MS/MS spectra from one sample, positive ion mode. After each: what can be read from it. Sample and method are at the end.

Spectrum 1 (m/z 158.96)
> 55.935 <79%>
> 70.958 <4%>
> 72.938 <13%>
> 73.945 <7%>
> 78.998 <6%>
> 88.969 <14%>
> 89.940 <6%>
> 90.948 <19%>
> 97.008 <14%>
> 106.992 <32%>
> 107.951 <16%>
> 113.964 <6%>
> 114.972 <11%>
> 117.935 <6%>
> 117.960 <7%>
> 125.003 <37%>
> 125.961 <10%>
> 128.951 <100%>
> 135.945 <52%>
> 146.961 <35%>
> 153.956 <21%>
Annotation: Reads as inorganic or metal-containing ion. Confidence 0.80. Elutes at 95 s.

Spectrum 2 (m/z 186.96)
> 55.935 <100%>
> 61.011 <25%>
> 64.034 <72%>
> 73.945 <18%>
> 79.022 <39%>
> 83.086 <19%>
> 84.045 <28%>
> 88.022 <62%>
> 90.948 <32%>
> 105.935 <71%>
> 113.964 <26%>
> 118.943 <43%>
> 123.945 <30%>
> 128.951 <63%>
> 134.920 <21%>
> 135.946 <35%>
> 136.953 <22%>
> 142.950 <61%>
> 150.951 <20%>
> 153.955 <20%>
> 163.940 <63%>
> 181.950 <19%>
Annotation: Reads as inorganic or metal-containing ion. Confidence 0.80. Elutes at 93 s.

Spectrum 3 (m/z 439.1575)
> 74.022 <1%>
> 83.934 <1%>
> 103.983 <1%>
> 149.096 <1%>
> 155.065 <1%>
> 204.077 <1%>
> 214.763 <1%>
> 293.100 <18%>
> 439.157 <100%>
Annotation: Small ions: 149.096 C10H13O+. Elutes at 98 s.

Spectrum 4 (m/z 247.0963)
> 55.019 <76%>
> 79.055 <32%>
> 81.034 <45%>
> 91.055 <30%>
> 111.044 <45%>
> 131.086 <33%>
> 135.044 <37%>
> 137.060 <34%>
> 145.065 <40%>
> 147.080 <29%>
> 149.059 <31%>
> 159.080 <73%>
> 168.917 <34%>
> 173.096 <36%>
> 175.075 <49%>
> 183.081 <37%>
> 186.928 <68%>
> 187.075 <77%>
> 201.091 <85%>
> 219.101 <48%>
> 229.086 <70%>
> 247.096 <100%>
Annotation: Small ions: 131.086 C10H11+, 111.044 C6H7O2+, 91.055 C7H7+, 81.034 C5H5O+, 79.055 C6H7+. Commonly read as 91.055 (benzyl or tropylium), though other structures fit. Elutes at 87 s.

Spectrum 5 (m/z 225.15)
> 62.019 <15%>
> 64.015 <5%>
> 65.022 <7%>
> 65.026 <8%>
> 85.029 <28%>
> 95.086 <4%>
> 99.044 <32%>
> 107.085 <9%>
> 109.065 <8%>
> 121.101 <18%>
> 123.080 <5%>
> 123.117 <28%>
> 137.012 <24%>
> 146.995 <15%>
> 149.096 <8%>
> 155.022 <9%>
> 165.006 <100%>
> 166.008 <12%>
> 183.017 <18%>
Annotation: Small ions: 109.065 C7H9O+, 107.085 C8H11+, 99.044 C5H7O2+, 85.029 C4H5O2+. Elutes at 95 s.

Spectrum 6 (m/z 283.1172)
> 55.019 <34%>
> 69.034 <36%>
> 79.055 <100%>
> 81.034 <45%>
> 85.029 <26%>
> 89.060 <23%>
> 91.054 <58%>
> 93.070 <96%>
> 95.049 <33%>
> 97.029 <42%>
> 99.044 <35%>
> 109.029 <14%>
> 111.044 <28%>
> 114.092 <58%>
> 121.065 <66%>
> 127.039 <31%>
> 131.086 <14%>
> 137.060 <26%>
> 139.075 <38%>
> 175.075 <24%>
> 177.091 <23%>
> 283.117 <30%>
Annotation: Small ions: 131.086 C10H11+, 127.039 C6H7O3+, 121.065 C8H9O+, 114.092 C6H12NO+, 111.044 C6H7O2+, 109.029 C6H5O2+, 99.044 C5H7O2+, 97.029 C5H5O2+, 95.049 C6H7O+, 93.070 C7H9+, 91.054 C7H7+, 89.060 C4H9O2+, 85.029 C4H5O2+, 81.034 C5H5O+, 79.055 C6H7+, 69.034 C4H5O+, 55.019 C3H3O+. Commonly read as 91.054 (benzyl or tropylium), 89.060 (polyethylene glycol unit), though other structures fit. Elutes at 91 s.

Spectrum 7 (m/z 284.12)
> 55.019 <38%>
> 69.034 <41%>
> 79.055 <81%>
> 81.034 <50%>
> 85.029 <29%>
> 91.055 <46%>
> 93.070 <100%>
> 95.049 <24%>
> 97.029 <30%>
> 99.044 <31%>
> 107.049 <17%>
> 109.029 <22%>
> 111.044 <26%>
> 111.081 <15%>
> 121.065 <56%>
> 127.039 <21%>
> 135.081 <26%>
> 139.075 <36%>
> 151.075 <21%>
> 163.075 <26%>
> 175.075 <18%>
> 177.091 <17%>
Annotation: Small ions: 127.039 C6H7O3+, 111.044 C6H7O2+, 93.070 C7H9+, 91.055 C7H7+, 81.034 C5H5O+, 79.055 C6H7+, 69.034 C4H5O+. Commonly read as 91.055 (benzyl or tropylium), though other structures fit. Elutes at 86 s.

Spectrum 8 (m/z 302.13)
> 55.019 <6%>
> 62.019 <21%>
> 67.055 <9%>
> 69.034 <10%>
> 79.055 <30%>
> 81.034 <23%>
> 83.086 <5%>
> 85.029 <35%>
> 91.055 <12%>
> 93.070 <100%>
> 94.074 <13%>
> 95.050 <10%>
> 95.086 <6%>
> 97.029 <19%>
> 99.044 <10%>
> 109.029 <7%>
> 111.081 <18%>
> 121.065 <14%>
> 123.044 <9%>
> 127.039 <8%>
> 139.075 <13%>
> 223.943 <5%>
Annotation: Small ions: 121.065 C8H9O+, 111.081 C7H11O+, 99.044 C5H7O2+, 97.029 C5H5O2+, 95.086 C7H11+, 95.050 C6H7O+, 93.070 C7H9+, 91.055 C7H7+, 85.029 C4H5O2+, 83.086 C6H11+, 81.034 C5H5O+, 79.055 C6H7+, 69.034 C4H5O+, 67.055 C5H7+. Elutes at 87 s.

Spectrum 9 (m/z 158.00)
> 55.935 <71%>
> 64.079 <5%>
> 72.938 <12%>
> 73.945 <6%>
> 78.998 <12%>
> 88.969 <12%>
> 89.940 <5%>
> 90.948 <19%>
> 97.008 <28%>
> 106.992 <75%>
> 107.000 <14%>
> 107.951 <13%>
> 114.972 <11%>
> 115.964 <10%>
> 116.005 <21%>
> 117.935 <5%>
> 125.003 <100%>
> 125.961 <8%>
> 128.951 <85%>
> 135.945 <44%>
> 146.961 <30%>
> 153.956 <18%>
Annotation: Reads as inorganic or metal-containing ion. Confidence 0.80. Elutes at 94 s.

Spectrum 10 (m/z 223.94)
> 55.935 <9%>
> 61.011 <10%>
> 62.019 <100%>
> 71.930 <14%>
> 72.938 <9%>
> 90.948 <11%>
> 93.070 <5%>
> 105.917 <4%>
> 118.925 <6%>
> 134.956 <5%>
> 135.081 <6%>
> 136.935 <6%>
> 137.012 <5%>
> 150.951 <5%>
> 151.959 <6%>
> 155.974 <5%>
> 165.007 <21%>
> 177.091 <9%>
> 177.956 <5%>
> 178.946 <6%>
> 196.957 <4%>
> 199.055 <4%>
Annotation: Reads as inorganic or metal-containing ion. This scan alone may not settle the call. Confidence 0.78. Elutes at 87 s.

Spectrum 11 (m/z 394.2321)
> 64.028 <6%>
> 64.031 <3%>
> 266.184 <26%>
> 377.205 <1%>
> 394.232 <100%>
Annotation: Unknown. Elutes at 94 s.

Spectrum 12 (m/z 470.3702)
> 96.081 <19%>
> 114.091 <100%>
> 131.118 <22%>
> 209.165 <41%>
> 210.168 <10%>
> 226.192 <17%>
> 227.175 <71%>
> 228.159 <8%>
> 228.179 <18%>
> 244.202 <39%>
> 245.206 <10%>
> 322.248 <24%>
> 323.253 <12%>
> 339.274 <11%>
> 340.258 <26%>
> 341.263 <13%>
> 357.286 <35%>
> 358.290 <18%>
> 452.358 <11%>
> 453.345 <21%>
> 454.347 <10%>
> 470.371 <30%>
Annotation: Small ions: 131.118 C6H15N2O+, 114.091 C6H12NO+, 96.081 C6H10N+. Elutes at 85 s.

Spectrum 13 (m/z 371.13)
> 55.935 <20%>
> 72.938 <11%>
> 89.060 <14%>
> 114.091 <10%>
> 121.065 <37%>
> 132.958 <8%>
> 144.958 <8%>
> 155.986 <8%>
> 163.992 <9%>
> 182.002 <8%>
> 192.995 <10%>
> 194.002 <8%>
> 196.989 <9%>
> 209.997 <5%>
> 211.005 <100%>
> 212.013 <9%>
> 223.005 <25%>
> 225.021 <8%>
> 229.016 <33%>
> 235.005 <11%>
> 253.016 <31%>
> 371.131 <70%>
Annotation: Likely iron adduct ion: FeC18H25N3O2+. Confidence 0.77. Elutes at 87 s.

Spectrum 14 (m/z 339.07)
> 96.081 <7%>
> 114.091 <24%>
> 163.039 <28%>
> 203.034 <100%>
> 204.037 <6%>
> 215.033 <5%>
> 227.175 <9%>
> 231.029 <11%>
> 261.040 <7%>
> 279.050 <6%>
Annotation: Small ions: 114.091 C6H12NO+, 96.081 C6H10N+. Elutes at 88 s.

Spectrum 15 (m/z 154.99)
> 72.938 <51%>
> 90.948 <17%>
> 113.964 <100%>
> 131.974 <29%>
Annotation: Reads as inorganic or metal-containing ion. Confidence 0.80. Elutes at 96 s.

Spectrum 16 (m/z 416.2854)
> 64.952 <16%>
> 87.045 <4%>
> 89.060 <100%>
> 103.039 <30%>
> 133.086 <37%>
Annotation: Small ions: 103.039 C4H7O3+, 89.060 C4H9O2+. Commonly read as 89.060 (polyethylene glycol unit), though other structures fit. Elutes at 95 s.

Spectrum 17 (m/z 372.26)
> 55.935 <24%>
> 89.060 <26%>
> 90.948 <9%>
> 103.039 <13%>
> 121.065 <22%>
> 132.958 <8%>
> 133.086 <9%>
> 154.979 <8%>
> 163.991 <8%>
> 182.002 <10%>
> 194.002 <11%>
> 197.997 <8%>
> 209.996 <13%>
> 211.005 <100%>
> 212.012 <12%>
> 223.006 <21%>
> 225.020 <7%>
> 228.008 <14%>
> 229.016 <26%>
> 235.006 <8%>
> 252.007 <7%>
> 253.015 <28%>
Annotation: Small ions: 121.065 C8H9O+, 103.039 C4H7O3+, 89.060 C4H9O2+. Commonly read as 89.060 (polyethylene glycol unit), though other structures fit. Elutes at 88 s.

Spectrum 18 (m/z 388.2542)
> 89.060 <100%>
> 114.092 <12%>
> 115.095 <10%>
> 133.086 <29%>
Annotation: Small ions: 114.092 C6H12NO+, 89.060 C4H9O2+. Commonly read as 89.060 (polyethylene glycol unit), though other structures fit. Elutes at 93 s.

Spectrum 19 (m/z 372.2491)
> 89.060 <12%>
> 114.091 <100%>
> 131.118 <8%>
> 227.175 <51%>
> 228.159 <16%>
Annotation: Small ions: 131.118 C6H15N2O+, 114.091 C6H12NO+, 89.060 C4H9O2+. Elutes at 94 s.

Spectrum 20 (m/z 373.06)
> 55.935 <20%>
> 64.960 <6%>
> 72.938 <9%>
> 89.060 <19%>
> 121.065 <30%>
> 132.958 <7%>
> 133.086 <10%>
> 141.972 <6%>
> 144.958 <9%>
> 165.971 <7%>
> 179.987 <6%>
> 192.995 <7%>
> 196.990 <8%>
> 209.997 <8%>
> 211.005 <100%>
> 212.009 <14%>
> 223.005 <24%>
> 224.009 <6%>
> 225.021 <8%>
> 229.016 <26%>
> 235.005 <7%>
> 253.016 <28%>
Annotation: Likely iron adduct ion: FeC17H19NO5+. Confidence 0.53. Elutes at 87 s.

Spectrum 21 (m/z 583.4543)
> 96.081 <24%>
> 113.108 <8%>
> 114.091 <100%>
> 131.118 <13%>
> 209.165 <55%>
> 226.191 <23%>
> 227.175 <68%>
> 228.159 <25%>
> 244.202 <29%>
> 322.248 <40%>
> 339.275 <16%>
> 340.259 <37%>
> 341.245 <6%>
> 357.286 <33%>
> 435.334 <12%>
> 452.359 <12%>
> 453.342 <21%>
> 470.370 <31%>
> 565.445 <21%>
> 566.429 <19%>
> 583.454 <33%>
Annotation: Small ions: 131.118 C6H15N2O+, 114.091 C6H12NO+, 113.108 C6H13N2+, 96.081 C6H10N+. Elutes at 98 s.

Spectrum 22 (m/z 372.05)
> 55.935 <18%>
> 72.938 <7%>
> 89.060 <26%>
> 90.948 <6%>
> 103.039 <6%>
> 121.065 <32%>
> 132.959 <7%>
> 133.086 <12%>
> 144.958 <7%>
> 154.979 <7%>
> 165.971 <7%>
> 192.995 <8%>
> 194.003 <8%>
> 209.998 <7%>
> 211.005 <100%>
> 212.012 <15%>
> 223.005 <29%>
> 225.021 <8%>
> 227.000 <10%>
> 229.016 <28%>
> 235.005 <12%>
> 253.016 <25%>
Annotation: Likely iron adduct ion: FeC14H20O8+. Confidence 0.76. Elutes at 86 s.

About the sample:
Species: Euphorbiaceae
Acquired on: Q-Exactive Plus
Preparation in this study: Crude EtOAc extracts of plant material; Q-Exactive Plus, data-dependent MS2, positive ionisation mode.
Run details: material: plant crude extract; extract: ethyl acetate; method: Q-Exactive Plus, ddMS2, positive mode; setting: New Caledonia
Study: New Caledonian Euphorbiaceae part1
